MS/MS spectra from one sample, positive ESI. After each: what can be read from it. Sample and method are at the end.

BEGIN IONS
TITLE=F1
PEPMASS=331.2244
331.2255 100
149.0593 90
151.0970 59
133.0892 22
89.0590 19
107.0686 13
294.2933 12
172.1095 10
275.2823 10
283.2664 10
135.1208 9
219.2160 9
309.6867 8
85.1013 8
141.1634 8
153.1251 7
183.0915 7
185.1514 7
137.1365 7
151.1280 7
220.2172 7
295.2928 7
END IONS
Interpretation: Best ion formula, uncertain: C19H32NaO3+. Another ion of the same compound would help confirm this. Elutes at 6.8 min.

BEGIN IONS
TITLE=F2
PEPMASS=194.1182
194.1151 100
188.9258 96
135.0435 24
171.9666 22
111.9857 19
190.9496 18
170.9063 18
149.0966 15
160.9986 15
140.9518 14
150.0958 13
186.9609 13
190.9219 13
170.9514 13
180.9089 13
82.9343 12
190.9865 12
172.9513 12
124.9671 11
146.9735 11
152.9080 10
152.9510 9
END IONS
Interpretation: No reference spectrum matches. Formula: undetermined. Neutral losses: CH3NO to 149.0966, C3H9N to 135.0435. By mass alone: 149.0966 C10H13O+. Elutes at 11.4 min.

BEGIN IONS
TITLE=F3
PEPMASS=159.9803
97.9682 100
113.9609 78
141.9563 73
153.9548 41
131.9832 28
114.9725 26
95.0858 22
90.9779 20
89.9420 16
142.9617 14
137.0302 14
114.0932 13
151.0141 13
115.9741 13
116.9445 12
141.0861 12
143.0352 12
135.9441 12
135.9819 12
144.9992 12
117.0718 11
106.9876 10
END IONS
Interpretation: Reads as inorganic or metal-containing ion. Elutes at 12.4 min.

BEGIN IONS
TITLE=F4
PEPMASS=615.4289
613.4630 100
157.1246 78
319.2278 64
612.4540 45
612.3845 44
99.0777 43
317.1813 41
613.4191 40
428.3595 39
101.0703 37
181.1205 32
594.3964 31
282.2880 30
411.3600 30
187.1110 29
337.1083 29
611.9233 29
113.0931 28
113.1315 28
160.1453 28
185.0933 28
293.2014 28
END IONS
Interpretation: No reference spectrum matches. Formula: undetermined. By mass alone: 113.1315 C8H17+, 101.0703 C4H9N2O+. Elutes at 8.5 min.

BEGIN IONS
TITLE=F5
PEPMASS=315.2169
149.0601 100 C9H9O2+
315.2161 17 C17H31O5+ precursor
150.0642 16
109.0996 7
155.1051 5
277.2148 5
279.2293 5
105.0337 4
153.0933 4
113.0992 4
297.2012 3
313.1971 3
145.0997 3
197.0698 3
279.1942 3
93.0677 2
121.1009 2
173.1195 2
261.2201 2
296.1979 2
95.0843 2
295.2275 2
END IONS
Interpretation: Best ion formula, uncertain: C17H31O5+. Elutes at 4.8 min.

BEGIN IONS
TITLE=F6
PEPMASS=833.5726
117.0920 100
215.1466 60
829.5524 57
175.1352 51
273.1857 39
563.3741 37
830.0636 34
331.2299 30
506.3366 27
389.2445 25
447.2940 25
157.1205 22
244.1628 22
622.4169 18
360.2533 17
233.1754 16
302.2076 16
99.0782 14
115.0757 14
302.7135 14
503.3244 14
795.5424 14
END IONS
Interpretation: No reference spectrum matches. Formula: undetermined. By mass alone: 115.0757 C6H11O2+. Elutes at 9.0 min.

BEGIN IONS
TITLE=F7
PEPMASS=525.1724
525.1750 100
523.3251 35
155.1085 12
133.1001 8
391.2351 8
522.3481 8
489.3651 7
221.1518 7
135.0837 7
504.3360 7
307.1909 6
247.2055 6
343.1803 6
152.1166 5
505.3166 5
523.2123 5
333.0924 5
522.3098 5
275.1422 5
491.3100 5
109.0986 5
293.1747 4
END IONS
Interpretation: Composition C26H30NaO10+; not identified further. Another ion of the same compound would help confirm this. Elutes at 5.4 min.

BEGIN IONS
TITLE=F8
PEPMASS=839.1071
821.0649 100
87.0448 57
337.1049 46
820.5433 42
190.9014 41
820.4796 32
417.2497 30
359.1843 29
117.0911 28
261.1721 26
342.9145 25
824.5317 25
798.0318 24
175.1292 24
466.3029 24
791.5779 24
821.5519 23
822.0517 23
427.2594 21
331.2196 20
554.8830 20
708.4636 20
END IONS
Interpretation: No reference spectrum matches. Formula: undetermined. By mass alone: 117.0911 C6H13O2+, 87.0448 C4H7O2+. Elutes at 9.2 min.

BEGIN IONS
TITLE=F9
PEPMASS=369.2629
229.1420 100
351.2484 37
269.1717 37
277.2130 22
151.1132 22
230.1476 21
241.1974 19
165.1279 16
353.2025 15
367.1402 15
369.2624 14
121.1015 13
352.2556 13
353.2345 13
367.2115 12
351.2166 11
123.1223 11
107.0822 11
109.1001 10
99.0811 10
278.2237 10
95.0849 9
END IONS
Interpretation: Best ion formula, uncertain: C21H37O5+. Elutes at 4.8 min.

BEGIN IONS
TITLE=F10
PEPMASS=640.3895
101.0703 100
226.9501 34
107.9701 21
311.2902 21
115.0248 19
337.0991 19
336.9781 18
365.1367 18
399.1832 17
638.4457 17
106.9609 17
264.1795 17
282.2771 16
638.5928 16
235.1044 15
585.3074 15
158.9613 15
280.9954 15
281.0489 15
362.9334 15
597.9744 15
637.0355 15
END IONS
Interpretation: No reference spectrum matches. Formula: undetermined. By mass alone: 101.0703 C4H9N2O+. Elutes at 10.7 min.

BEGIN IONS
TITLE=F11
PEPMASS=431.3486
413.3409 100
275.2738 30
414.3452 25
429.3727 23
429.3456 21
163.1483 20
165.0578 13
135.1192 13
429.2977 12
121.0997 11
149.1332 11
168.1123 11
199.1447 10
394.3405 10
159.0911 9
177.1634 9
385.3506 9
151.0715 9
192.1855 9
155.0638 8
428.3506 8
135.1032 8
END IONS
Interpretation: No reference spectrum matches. Formula: undetermined. By mass alone: 168.1123 C8H14N3O+, 163.1483 C12H19+, 159.0911 C10H11N2+, 149.1332 C11H17+. Elutes at 7.9 min.

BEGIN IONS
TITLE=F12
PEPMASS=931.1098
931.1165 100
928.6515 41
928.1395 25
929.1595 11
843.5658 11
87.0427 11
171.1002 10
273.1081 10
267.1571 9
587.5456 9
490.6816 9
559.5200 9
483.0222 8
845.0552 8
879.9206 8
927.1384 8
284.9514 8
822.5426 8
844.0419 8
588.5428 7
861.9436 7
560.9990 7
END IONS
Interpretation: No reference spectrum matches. Formula: undetermined. Elutes at 10.7 min.

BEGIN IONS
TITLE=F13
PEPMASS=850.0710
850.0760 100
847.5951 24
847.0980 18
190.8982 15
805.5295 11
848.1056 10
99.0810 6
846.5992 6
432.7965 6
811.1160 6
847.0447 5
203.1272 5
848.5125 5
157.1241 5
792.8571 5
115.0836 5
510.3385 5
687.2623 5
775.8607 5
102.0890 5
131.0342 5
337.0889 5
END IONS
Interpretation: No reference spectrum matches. Formula: undetermined. By mass alone: 99.0810 C6H11O+. Elutes at 9.7 min.

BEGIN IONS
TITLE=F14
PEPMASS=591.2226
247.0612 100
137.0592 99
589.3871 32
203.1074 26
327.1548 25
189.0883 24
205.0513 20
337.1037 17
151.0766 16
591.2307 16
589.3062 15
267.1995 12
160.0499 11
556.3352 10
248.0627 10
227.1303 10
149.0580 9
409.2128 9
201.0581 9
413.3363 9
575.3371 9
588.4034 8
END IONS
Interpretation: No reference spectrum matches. Formula: undetermined. Elutes at 5.1 min.

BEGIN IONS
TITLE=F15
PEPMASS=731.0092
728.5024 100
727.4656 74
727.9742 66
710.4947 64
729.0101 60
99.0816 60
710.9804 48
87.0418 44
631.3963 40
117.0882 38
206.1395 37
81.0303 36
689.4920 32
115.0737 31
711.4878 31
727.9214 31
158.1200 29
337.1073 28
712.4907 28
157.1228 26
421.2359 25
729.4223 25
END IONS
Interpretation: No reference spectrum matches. Formula: undetermined. By mass alone: 157.1228 C9H17O2+. Elutes at 9.1 min.

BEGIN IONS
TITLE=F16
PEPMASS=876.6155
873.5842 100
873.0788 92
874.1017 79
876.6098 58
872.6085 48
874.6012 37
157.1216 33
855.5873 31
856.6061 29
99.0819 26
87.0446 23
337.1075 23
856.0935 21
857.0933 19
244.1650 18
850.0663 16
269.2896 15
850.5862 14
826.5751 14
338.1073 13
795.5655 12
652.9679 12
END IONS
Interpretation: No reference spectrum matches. Formula: undetermined. Neutral losses: HF to 856.6061. By mass alone: 87.0446 C4H7O2+. Elutes at 10.0 min.

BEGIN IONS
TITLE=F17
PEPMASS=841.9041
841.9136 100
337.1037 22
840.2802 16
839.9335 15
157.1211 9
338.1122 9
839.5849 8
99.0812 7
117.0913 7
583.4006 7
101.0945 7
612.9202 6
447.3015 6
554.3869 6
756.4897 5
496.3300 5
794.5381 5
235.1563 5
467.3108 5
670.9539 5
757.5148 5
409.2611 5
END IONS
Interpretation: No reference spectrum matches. Formula: undetermined. By mass alone: 117.0913 C6H13O2+, 99.0812 C6H11O+. Elutes at 9.8 min.

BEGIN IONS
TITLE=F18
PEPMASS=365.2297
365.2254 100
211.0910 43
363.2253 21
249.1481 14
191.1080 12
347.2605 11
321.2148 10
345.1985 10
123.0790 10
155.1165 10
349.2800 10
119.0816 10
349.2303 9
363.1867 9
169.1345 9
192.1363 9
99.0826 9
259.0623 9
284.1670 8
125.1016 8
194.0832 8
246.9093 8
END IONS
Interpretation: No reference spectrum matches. Formula: undetermined. By mass alone: 119.0816 C4H11N2O2+. Elutes at 5.2 min.

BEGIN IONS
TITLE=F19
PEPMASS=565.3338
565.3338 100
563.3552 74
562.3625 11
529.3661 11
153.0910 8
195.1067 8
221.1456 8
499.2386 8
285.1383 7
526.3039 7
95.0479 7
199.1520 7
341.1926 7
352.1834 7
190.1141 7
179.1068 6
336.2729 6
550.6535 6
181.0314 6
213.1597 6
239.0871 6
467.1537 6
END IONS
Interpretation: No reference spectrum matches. Formula: undetermined. Elutes at 5.8 min.

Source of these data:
Sample origin: Homo sapiens
Acquired on: maXis
Study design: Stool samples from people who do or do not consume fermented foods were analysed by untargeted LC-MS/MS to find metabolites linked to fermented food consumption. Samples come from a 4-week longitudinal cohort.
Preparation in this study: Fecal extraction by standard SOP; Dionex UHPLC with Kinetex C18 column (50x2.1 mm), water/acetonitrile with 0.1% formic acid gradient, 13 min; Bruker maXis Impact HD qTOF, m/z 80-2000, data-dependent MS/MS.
Sample metadata: material: feces
Data set: Danone fermentation study
Tags: fecal, fermentation, fermented foods
